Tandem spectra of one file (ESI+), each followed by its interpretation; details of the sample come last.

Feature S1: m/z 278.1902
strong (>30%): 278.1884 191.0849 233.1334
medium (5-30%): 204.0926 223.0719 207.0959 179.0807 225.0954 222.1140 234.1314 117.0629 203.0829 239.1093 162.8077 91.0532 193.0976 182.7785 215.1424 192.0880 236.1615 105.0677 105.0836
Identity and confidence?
Ion formula C20H24N+; adduct and structure open. Eluted at 593 s.

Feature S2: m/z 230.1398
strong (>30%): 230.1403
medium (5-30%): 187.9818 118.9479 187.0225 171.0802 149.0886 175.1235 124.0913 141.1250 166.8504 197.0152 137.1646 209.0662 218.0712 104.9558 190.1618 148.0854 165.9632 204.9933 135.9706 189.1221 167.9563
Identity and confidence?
Tentative composition C12H16N5+. This spectrum alone may not be enough to confirm it. Some main peaks are unassigned, so the spectrum may be mixed. Eluted at 599 s.

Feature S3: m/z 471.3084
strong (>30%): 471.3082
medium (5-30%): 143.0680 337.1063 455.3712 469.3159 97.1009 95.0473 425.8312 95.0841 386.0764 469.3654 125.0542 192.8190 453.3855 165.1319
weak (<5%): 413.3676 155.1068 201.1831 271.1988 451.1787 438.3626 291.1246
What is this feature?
Tentative composition C27H44NaO5+. Another ion of the same compound would help confirm this. Eluted at 530 s.

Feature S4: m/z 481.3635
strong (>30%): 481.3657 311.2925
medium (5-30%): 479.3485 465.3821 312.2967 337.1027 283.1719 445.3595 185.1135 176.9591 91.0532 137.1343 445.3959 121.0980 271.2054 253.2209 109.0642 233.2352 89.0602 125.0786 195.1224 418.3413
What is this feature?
Low-mass fragments fit 91.0532 C7H7+, 89.0602 C4H9O2+. Eluted at 499 s.

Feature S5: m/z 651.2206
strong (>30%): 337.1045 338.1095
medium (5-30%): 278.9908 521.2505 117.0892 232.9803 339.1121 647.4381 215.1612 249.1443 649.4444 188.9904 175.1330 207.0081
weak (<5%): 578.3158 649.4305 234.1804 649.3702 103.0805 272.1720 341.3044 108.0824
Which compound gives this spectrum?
Tentative composition C36H36NaO10+. Eluted at 482 s.
Assigned peaks: 175.1330: C9H19O3+ | 249.1443: C13H22NaO3+

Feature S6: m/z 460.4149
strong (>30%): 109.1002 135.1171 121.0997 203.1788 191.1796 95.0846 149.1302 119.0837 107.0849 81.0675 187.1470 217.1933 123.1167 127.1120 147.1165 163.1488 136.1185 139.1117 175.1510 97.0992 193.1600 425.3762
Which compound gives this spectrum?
C30H54NO2+; most likely C30H50O2 as [M+NH4]+. No structure assigned. Eluted at 528 s.
Assigned peaks: 95.0846: C7H11+ | 107.0849: C8H11+ | 109.1002: C8H13+ | 121.0997: C9H13+ | 123.1167: C9H15+ | 127.1120: C8H15O+ | 135.1171: C10H15+ | 139.1117: C9H15O+ | 147.1165: C11H15+ | 187.1470: C14H19+ | 191.1796: C14H23+ | 203.1788: C15H23+ | 217.1933: C16H25+ | 425.3762: C30H49O+ (H2O + NH3 lost)

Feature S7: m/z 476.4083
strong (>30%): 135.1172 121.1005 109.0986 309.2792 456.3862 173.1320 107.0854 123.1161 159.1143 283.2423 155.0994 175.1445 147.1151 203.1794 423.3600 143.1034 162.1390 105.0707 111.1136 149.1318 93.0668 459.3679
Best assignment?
Tentative composition C30H54NO3+. Eluted at 474 s.

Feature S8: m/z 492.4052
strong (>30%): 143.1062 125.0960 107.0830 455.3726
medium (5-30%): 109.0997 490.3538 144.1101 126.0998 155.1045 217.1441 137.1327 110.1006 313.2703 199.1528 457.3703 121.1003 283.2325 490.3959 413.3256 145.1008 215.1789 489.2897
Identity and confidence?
Tentative composition C30H54NO4+. Eluted at 476 s.

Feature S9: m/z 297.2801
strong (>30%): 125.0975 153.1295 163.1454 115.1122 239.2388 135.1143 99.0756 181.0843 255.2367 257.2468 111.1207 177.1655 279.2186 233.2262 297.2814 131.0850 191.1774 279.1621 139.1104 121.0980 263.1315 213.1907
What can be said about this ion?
Tentative composition C19H37O2+. Some main peaks are unassigned, so the spectrum may be mixed. Eluted at 487 s.

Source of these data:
Organism: Homo sapiens
Acquired on: maXis
Preparation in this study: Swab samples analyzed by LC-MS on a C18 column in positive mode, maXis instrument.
Material: skin swab, chest
Method: C18 column, positive mode, maXis
Data set: Surferbiome London
